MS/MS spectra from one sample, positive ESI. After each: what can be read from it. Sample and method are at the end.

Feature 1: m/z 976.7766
strong (>30%): 184.074 [C5H15NO4P+]
weak (<5%): 694.050 86.096
Which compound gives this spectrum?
Likely the lipid PC 50:5 (C58H106NO8P, [M+H]+).

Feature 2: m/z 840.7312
strong (>30%): 292.300 [C20H38N+]
medium (5-30%): 660.661 310.310 [C20H40NO+] 264.270 [C18H34N+] 642.652 822.708 280.301 [C19H38N+]
weak (<5%): 419.809 568.202 728.052
Best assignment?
Likely the lipid HexCer 44:1;O2 (C50H97NO8, [M+H]+).

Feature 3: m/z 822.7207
strong (>30%): 292.300 [C20H38N+]
medium (5-30%): 264.269 [C18H34N+] 822.719 [C50H96NO7+ (precursor)] 642.654 [C44H84NO+] 280.299 [C19H38N+] 310.310 [C20H40NO+] 644.668
weak (<5%): 660.660 761.795 293.304
What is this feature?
Likely the lipid HexCer 44:1;O2 (C50H97NO8, [M+H-H2O]+).

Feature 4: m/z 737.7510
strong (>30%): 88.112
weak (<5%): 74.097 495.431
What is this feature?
Candidate ion formulas, none certain: C47H97N2O3+ (67% of fragment height). If right, neutral C47H96N2O3, [M+H]+. Small ions: 88.112 C5H14N+.

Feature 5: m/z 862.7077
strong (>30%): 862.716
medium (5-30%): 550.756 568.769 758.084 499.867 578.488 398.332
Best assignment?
Ion formula C50H97NNaO8+; adduct and structure open. Another ion of the same compound would help confirm this.

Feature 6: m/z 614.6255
strong (>30%): 264.269 [C18H34N+]
weak (<5%): 89.060 503.412 115.836 58.922
What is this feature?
Tentatively the lipid Cer 42:1;O2 (C42H83NO3, [M+H-2H2O]+). Another ion of the same compound would help confirm this.

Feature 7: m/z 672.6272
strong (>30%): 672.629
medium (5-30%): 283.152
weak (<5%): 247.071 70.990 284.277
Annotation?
Ion formula C42H83NNaO3+; adduct and structure open. Another ion of the same compound would help confirm this.

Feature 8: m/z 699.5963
strong (>30%): 105.001 [C3H5O2S+] 85.101 [C6H13+]
medium (5-30%): 71.086 [C5H11+] 57.070 [C4H9+] 83.086 [C6H11+] 429.300 123.012 [C3H7O3S+] 73.029 [C3H5O2+] 605.695 192.843
Best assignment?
C42H83O5S+; most likely C42H82O5S as [M+H]+. No structure assigned.
Chance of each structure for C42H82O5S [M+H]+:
  0.30 octadecyl 3-(3-octadecoxy-3-oxopropyl)sulfinylpropanoate, CCCCCCCCCCCCCCCCCCOC(=O)CCS(=O)CCC(=O)OCCCCCCCCCCCCCCCCCC
  0.03 CC(C)CCCCCCCCCCCCCCCOC(=O)CC[S+]([O-])CCC(=O)OCCCCCCCCCCCCCCCC(C)C (in silico)
  0.67 none of these

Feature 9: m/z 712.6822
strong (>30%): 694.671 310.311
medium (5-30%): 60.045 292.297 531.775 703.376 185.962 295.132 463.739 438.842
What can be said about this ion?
Candidate ion formulas, none certain: C44H90NO5+ (46% of fragment height). If right, neutral C44H89NO5, [M+H]+. Assuming C44H90NO5+: fragments: 694.671 C44H88NO4+, 310.311 C20H40NO+, 60.045 C2H6NO+. Mass differences fit H2O to 694.671.

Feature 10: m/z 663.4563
strong (>30%): 495.266 [C30H40O4P+] 551.330 [C34H48O4P+] 607.391 [C38H56O4P+]
medium (5-30%): 439.205 [C26H32O4P+]
weak (<5%): 302.367 552.517 141.019
Annotation?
Likely Tris(2,4-di-tert-butylphenyl)phosphate, CC(C)(C)c1ccc(OP(=O)(Oc2ccc(C(C)(C)C)cc2C(C)(C)C)Oc2ccc(C(C)(C)C)cc2C(C)(C)C)c(C(C)(C)C)c1 (C42H63O4P, [M+H]+).
Chance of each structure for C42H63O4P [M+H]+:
  0.80 Tris(2,4-di-tert-butylphenyl)phosphate, CC(C)(C)c1ccc(OP(=O)(Oc2ccc(C(C)(C)C)cc2C(C)(C)C)Oc2ccc(C(C)(C)C)cc2C(C)(C)C)c(C(C)(C)C)c1
  0.04 tris(3,5-ditert-butylphenyl) phosphate, CC(C)(C)c1cc(OP(=O)(Oc2cc(C(C)(C)C)cc(C(C)(C)C)c2)Oc2cc(C(C)(C)C)cc(C(C)(C)C)c2)cc(C(C)(C)C)c1
  0.16 none of these

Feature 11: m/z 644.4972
strong (>30%): 133.086 [C6H13O3+] 89.060 [C4H9O2+] 459.278
medium (5-30%): 177.112 [C8H17O4+] 407.860 391.950 544.866 178.004 123.988 78.932
Which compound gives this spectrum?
C32H70NO11+; most likely C32H66O11 as [M+NH4]+. No structure assigned.
Chance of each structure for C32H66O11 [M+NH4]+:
  0.37 CCCCCCCCCCCCOCCOCCOCCOCCOCCOCCOCCOCCOCCOCCO
  0.06 CC(C)CC(C)CC(CC(C)C)OCCOCCOCCOCCOCCOCCOCCOCCOCCOCCO
  0.04 CCCCCCCCCCC(C)OCCOCCOCCOCCOCCOCCOCCOCCOCCOCCO (in silico)
  0.53 none of these

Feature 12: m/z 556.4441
strong (>30%): 133.086 [C6H13O3+] 89.060 [C4H9O2+] 371.227 [C16H35O9+] 177.113 [C8H17O4+]
medium (5-30%): 229.265 545.440 517.297 502.429 327.202 [C14H31O8+] 519.254
Annotation?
[M+NH4]+ of C28H58O9; probably Octaethylene glycol monododecyl ether, CCCCCCCCCCCCOCCOCCOCCOCCOCCOCCOCCOCCO or a near isomer.
Chance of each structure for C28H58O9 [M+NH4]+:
  0.74 Octaethylene glycol monododecyl ether, CCCCCCCCCCCCOCCOCCOCCOCCOCCOCCOCCOCCO
  0.26 none of these

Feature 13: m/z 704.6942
strong (>30%): 60.045 [C2H6NO+] 308.294 [C20H38NO+]
medium (5-30%): 290.284 [C20H36N+] 644.472 232.873 425.765 74.073
What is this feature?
Ion formula probably C46H90NO3+.

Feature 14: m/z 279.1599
strong (>30%): 149.024 [C8H5O3+]
weak (<5%): 180.904 57.070 [C4H9+] 205.086 167.035
Identity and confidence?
Tentatively Dibutyl phthalate, CCCCOC(=O)c1ccccc1C(=O)OCCCC or a related isomer (C16H22O4, [M+H]+). Class: Benzene and substituted derivatives.
Chance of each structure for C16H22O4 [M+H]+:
  0.67 Dibutyl phthalate, CCCCOC(=O)c1ccccc1C(=O)OCCCC
  0.09 Diisobutyl phthalate, CC(C)COC(=O)c1ccccc1C(=O)OCC(C)C
  0.24 none of these

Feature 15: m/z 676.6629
strong (>30%): 264.269 [C18H34N+] 292.300 [C20H38N+] 252.269 [C17H34N+]
medium (5-30%): 658.647 59.049 [C3H7O+] 305.242 501.021 279.050
What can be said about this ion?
Tentatively the lipid Cer 44:2;O2 (C44H85NO3, [M+H]+).

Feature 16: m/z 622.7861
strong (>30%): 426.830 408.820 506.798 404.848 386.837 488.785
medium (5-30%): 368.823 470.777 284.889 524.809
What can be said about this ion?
Likely inorganic or metal-containing ion.

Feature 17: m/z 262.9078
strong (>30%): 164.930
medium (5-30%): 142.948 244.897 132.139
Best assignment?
Likely inorganic or metal-containing ion.

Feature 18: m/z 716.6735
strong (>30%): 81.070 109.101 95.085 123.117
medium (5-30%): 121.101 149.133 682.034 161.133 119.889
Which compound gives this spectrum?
Candidate ion formulas, none certain: C50H86NO+ (83% of fragment height). If right, neutral C50H82O, [M+NH4]+. Assuming C50H86NO+: assigned ions: 161.133 C12H17+, 149.133 C11H17+, 123.117 C9H15+, 121.101 C9H13+, 109.101 C8H13+, 95.085 C7H11+, 81.070 C6H9+.

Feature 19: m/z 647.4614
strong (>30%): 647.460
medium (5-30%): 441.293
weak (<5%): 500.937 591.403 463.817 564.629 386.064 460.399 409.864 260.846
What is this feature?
[M+H]+ of C42H63O3P; best candidate, uncertain: Irgafos 168, CC(C)(C)c1ccc(OP(Oc2ccc(C(C)(C)C)cc2C(C)(C)C)Oc2ccc(C(C)(C)C)cc2C(C)(C)C)c(C(C)(C)C)c1.

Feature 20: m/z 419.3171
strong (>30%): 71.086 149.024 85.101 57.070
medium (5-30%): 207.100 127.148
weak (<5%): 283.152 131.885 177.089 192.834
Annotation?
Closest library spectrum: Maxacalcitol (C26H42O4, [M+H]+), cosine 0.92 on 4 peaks; too weak to name it. Candidate ion formulas, none certain: C26H43O4+ (65% of fragment height). If right, neutral C26H42O4, [M+H]+. Assuming C26H43O4+: fragments: 149.024 C8H5O3+, 127.148 C9H19+, 85.101 C6H13+, 71.086 C5H11+, 57.070 C4H9+.

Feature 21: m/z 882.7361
strong (>30%): 197.081 [C10H13O4+]
weak (<5%): 95.086 [C7H11+] 81.070 [C6H9+] 109.101 121.101 861.942 610.392 149.133 123.117
What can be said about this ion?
Likely Ubiquinol, COc1c(O)c(C)c(CC=C(C)CCC=C(C)CCC=C(C)CCC=C(C)CCC=C(C)CCC=C(C)CCC=C(C)CCC=C(C)CCC=C(C)CCC=C(C)C)c(O)c1OC (C59H92O4, [M+NH4]+).
Chance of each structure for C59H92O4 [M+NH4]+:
  0.75 Ubiquinol, COc1c(O)c(C)c(CC=C(C)CCC=C(C)CCC=C(C)CCC=C(C)CCC=C(C)CCC=C(C)CCC=C(C)CCC=C(C)CCC=C(C)CCC=C(C)C)c(O)c1OC
  0.25 none of these

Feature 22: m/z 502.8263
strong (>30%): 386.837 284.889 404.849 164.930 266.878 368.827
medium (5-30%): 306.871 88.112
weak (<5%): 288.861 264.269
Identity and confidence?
Likely inorganic or metal-containing ion.

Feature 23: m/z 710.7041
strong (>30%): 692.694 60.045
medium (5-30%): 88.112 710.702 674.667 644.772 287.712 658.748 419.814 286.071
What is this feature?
Candidate ion formulas, none certain: C45H92NO4+ (37% of fragment height). If right, neutral C45H91NO4, [M+H]+. Assuming C45H92NO4+: peaks explained: 692.694 C45H90NO3+, 88.112 C5H14N+, 60.045 C2H6NO+. Mass differences fit H2O to 692.694.

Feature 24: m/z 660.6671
strong (>30%): 292.300 [C20H38N+]
medium (5-30%): 264.270 [C18H34N+] 310.312 [C20H40NO+] 280.302
weak (<5%): 455.799 90.106 459.873 318.151 220.070 151.099
Annotation?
Likely the lipid Cer 44:1;O2 (C44H87NO3, [M+H-H2O]+).

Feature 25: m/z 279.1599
strong (>30%): 149.024 [C8H5O3+]
weak (<5%): 57.070 180.904 167.034
What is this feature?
[M+H]+ of C16H22O4; best candidate, uncertain: MEHP, CCCCC(CC)COC(=O)c1ccccc1C(=O)O.
Chance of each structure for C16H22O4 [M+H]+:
  0.66 MEHP, CCCCC(CC)COC(=O)c1ccccc1C(=O)O
  0.04 Octyl hydrogen phthalate, CCCCCCCCOC(=O)c1ccccc1C(=O)O
  0.30 none of these

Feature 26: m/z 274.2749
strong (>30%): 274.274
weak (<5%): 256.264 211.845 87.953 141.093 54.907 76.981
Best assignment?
Ion formula C16H36NO2+; adduct and structure open.

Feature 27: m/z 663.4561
strong (>30%): 495.267 [C30H40O4P+] 551.331 [C34H48O4P+] 607.393 [C38H56O4P+]
medium (5-30%): 439.201
weak (<5%): 663.466 535.169 545.779 172.096 220.951 67.947
Annotation?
Likely Tris(2,4-di-tert-butylphenyl)phosphate, CC(C)(C)c1ccc(OP(=O)(Oc2ccc(C(C)(C)C)cc2C(C)(C)C)Oc2ccc(C(C)(C)C)cc2C(C)(C)C)c(C(C)(C)C)c1 (C42H63O4P, [M+H]+).
Chance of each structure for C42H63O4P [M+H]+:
  0.79 Tris(2,4-di-tert-butylphenyl)phosphate, CC(C)(C)c1ccc(OP(=O)(Oc2ccc(C(C)(C)C)cc2C(C)(C)C)Oc2ccc(C(C)(C)C)cc2C(C)(C)C)c(C(C)(C)C)c1
  0.04 tris(3,5-ditert-butylphenyl) phosphate, CC(C)(C)c1cc(OP(=O)(Oc2cc(C(C)(C)C)cc(C(C)(C)C)c2)Oc2cc(C(C)(C)C)cc(C(C)(C)C)c2)cc(C(C)(C)C)c1
  0.17 none of these

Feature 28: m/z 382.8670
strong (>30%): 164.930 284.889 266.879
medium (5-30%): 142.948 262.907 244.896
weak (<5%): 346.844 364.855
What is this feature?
Likely inorganic or metal-containing ion.

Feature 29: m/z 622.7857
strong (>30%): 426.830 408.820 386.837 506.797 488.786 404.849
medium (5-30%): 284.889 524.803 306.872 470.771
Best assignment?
Likely inorganic or metal-containing ion.

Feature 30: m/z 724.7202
strong (>30%): 706.711 [C46H92NO3+] 60.045 [C2H6NO+]
medium (5-30%): 338.340 356.351 688.698 [C46H90NO2+] 310.311 [C20H40NO+] 320.329 96.046 63.910
Best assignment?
Tentatively the lipid Cer 46:0;O3 (C46H93NO4, [M+H]+).

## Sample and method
Species: Homo sapiens
Instrument: Thermo Q Exactive Orbitrap
Sample: material: LNCaP AI cells; strain: LNCaP AI; extract: butanol-methanol (1:1); method: positive polarity, reversed-phase C18; chromatography: Reversed phase; Acquity CSH C18 (100 x 2.1mm, 1.7um)
Study: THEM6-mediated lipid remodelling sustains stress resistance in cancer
